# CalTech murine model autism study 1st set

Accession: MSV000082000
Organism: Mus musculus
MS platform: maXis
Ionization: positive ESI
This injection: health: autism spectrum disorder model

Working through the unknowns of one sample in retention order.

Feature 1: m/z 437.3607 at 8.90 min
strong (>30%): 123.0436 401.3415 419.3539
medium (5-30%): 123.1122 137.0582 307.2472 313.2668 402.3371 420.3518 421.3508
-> Tentative composition C27H49O4+.

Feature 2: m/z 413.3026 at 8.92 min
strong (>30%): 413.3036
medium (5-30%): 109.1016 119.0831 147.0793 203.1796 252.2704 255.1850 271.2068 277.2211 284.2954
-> Tentative composition C27H41O3+. The call may need more than this one scan.

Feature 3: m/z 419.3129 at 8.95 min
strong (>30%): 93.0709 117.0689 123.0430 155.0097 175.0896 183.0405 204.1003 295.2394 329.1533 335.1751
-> Tentative composition C24H44NaO4+. This ion alone may not settle the call.
